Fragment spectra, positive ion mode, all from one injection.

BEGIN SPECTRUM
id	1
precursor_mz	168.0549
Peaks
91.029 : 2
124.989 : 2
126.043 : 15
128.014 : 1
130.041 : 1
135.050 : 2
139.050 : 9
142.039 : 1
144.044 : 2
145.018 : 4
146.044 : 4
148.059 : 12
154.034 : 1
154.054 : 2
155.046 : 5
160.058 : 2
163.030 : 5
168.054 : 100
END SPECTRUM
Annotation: Neutral losses: C2H2O to 126.043. Formula: undetermined. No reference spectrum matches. Eluted at 2.2 min.

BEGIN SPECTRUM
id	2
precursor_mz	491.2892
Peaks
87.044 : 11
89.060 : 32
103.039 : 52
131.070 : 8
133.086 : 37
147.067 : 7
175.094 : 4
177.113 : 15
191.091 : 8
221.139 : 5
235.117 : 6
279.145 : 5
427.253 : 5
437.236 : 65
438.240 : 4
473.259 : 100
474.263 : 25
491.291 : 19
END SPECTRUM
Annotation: Best ion formula, uncertain: C28H44O5P+. This spectrum alone may not be enough to confirm it. Eluted at 2.7 min.

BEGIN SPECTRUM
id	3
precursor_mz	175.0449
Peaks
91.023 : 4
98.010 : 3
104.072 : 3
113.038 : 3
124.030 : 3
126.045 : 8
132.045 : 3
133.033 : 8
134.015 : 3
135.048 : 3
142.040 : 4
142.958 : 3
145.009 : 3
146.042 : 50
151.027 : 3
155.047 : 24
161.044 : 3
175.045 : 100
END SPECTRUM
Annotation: Neutral losses: C2H2O to 133.033. Low-mass fragments fit 113.038 C9H5+. Formula: undetermined. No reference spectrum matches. Eluted at 2.2 min.

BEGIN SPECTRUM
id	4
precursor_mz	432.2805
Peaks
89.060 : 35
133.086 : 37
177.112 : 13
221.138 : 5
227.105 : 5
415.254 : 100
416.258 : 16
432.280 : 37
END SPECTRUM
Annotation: Likely Nonaethylene glycol, OCCOCCOCCOCCOCCOCCOCCOCCOCCO (C18H38O10, [M+NH4]+). Likely class: Organooxygen compounds. Eluted at 2.6 min.
Candidates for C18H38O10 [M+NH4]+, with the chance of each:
  Nonaethylene glycol, OCCOCCOCCOCCOCCOCCOCCOCCOCCO: 0.87
  not listed: 0.13
Peaks:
  89.060 = C4H9O2+
  177.112 = C8H17O4+
  221.138 = C10H21O5+
  227.105 = C15H15O2+
  415.254 = C18H39O10+
  432.280 = precursor

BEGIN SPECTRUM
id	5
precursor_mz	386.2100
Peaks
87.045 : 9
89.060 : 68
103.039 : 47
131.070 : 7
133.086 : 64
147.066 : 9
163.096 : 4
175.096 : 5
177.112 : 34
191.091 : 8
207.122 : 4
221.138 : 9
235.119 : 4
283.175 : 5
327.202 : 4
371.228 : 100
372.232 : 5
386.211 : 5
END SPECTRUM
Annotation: Probably not a sample metabolite as such: magnesium adduct ion, MgC13H34N2O9+. Eluted at 2.5 min.

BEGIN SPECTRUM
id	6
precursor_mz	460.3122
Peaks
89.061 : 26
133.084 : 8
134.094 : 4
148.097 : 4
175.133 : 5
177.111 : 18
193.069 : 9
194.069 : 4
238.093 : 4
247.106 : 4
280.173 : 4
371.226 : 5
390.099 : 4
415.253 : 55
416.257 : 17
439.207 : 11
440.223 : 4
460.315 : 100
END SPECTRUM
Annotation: Neutral losses: C2H7N to 415.253. Low-mass fragments fit 148.097 C6H14NO3+. Formula: undetermined. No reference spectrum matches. Eluted at 2.6 min.

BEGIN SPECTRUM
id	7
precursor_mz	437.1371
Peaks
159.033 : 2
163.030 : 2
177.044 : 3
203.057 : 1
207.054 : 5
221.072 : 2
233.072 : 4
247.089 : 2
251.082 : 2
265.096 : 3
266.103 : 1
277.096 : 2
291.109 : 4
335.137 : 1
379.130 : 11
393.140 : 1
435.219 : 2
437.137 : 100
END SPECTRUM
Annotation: Likely metal adduct ion. Eluted at 2.5 min.

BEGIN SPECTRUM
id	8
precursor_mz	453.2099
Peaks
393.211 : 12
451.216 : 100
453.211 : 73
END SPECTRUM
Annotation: Composition C18H38KO10+; not identified further. Another ion of the same compound would help confirm this. Eluted at 2.6 min.

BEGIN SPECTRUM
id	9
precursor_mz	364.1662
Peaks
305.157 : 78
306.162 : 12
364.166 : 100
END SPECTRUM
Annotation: Best ion formula, uncertain: C21H22N3O3+. This scan alone may not settle the call. Eluted at 2.4 min.

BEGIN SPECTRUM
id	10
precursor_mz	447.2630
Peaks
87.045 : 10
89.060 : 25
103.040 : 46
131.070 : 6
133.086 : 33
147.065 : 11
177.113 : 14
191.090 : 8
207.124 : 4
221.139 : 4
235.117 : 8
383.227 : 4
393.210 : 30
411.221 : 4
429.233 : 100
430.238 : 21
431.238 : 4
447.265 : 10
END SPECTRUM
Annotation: Low-mass fragments fit 103.040 C4H7O3+, 89.060 C4H9O2+, 87.045 C4H7O2+. Commonly read as 89.060 (polyethylene glycol unit), though other structures fit. Formula: undetermined. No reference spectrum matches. Eluted at 2.6 min.

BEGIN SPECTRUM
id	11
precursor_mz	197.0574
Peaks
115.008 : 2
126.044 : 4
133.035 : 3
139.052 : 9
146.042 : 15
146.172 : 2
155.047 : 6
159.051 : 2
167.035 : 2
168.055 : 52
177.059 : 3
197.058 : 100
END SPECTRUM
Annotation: Best ion formula, uncertain: C11H10NaO2+. Another ion of the same compound would help confirm this. Eluted at 2.4 min.
Peaks:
  155.047 = C9H8NaO+
  168.055 = C10H9NaO+•
  197.058 = precursor

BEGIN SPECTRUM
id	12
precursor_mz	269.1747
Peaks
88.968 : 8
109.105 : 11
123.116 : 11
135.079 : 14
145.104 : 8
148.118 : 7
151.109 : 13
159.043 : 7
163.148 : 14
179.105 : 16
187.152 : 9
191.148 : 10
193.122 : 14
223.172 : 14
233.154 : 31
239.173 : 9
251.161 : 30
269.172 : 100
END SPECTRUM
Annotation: Neutral losses: 2 H2O to 233.154, C6H10O4 to 123.116. Low-mass fragments fit 163.148 C12H19+, 123.116 C9H15+. Formula: undetermined. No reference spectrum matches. Eluted at 2.4 min.

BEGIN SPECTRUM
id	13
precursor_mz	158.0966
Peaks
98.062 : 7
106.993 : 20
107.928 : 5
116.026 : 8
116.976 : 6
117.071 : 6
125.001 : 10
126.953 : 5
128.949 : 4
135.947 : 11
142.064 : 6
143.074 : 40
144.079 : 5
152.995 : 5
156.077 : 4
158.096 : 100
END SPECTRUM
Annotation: Composition C11H12N+; not identified further. This scan alone may not settle the call. Eluted at 2.2 min.

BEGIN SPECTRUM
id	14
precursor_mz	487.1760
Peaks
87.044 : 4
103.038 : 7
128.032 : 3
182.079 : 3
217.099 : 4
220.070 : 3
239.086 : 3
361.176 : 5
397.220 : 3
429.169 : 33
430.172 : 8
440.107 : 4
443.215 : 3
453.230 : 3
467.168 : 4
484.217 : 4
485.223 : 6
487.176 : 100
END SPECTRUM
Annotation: Neutral losses: HF to 467.168. Low-mass fragments fit 87.044 C4H7O2+. Formula: undetermined. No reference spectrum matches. Eluted at 2.7 min.

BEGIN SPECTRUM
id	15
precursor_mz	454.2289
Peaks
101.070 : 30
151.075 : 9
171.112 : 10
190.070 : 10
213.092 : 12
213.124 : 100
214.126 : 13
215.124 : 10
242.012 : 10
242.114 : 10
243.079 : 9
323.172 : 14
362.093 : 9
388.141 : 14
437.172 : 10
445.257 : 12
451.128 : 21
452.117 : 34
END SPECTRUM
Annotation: Ion C20H32N5O7+, likely [M+H]+ of C20H31N5O7; structure open. This scan alone may not settle the call. Eluted at 2.1 min.
Candidates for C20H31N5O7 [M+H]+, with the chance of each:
  CC(=O)NC(C)C(=O)NC(CCC(N)=O)C(=O)N1CCCC1C(=O)N1CCCC1C(=O)O (in silico): 0.16
  not listed: 0.84
Peaks:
  101.070 = C4H9N2O+
  151.075 = C9H11O2+
  171.112 = C8H15N2O2+
  190.070 = C7H12NO5+
  213.092 = C14H13O2+
  213.124 = C13H15N3+•
  242.114 = C10H16N3O4+
  323.172 = C15H23N4O4+

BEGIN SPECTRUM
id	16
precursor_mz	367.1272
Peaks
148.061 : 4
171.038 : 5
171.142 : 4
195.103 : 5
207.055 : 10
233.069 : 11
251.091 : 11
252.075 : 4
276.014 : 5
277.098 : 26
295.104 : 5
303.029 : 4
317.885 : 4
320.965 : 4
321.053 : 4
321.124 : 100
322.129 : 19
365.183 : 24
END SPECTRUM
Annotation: Best ion formula, uncertain: C20H19N2O5+. This scan alone may not settle the call. Eluted at 2.1 min.
Peaks:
  207.055 = C13H7N2O+
  233.069 = C12H11NO4+•
  251.091 = C13H15O5+
  277.098 = C17H13N2O2+
  321.124 = C19H17N2O3+

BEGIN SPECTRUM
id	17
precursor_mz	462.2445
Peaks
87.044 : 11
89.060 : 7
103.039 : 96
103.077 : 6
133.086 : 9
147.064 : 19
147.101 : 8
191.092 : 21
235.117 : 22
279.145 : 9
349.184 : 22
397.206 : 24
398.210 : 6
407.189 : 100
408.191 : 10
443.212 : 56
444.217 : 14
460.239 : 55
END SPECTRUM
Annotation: Low-mass fragments fit 103.039 C4H7O3+, 89.060 C4H9O2+, 87.044 C4H7O2+. Formula: undetermined. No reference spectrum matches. Eluted at 2.7 min.

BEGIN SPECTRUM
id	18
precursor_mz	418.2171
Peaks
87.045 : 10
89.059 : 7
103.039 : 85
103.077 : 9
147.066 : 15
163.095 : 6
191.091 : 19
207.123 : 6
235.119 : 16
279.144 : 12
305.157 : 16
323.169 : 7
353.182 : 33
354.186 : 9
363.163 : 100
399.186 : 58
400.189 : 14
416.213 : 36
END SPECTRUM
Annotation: Low-mass fragments fit 103.039 C4H7O3+, 89.059 C4H9O2+, 87.045 C4H7O2+. Formula: undetermined. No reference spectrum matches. Eluted at 2.5 min.

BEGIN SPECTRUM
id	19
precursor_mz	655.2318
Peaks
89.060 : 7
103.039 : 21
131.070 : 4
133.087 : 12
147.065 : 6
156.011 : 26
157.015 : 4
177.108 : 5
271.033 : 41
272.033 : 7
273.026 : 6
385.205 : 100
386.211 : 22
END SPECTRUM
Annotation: Low-mass fragments fit 103.039 C4H7O3+, 89.060 C4H9O2+. Formula: undetermined. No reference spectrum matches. Eluted at 2.5 min.

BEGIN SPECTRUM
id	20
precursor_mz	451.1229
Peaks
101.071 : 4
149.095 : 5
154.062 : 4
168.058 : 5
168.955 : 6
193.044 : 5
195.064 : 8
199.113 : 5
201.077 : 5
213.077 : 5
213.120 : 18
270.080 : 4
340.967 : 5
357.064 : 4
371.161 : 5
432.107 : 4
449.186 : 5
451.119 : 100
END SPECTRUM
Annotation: Low-mass fragments fit 101.071 C4H9N2O+. Formula: undetermined. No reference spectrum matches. Eluted at 2.1 min.

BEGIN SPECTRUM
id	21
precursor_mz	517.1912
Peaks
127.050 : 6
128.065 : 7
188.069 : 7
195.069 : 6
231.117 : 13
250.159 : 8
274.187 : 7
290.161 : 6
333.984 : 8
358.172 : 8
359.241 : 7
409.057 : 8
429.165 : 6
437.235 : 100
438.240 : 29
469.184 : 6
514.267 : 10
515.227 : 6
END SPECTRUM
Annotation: Best ion formula, uncertain: C18H38NaO13S+. Another ion of the same compound would help confirm this. Eluted at 2.4 min.
Peaks:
  195.069 = C7H15O4S+
  359.241 = C17H36NaO6+
  437.235 = C18H38NaO10+

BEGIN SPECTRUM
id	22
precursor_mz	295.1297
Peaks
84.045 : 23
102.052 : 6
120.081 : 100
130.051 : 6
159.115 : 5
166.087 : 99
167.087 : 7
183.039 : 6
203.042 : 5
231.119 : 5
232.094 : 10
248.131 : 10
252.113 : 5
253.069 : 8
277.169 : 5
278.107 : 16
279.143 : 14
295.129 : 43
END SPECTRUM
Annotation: [M+H]+ of C14H18N2O5; best candidate, uncertain: Glutamylphenylalanine, NC(CCC(=O)NC(Cc1ccccc1)C(=O)O)C(=O)O. Eluted at 2.0 min.

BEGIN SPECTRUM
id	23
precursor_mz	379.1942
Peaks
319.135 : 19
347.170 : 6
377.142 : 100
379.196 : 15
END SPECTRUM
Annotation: Best ion formula, uncertain: C15H32NaO9+. Another ion of the same compound would help confirm this. Some main peaks are unassigned, so the spectrum may be mixed. Eluted at 2.4 min.

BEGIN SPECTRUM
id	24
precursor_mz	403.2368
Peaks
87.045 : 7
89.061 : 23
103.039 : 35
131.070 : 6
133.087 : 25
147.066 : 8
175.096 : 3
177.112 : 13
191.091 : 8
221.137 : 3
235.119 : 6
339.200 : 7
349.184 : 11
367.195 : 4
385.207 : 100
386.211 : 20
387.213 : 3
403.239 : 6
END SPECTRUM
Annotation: Probably not a sample metabolite as such: magnesium adduct ion, MgC14H36N4O6Na+. Eluted at 2.5 min.

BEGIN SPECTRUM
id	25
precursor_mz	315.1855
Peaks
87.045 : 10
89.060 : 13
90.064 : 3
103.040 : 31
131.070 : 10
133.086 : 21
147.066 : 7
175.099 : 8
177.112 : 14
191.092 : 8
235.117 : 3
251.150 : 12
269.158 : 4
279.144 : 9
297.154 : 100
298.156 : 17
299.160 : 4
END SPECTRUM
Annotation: Probably not a sample metabolite as such: magnesium adduct ion, MgC15H31O3S+. Eluted at 2.1 min.

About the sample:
Sample origin: Homo sapiens
Mass spectrometer: maXis impact HD
Sample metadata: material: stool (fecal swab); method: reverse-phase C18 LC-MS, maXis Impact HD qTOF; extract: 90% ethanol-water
Study: American Gut Phase 1 - Metabolomics
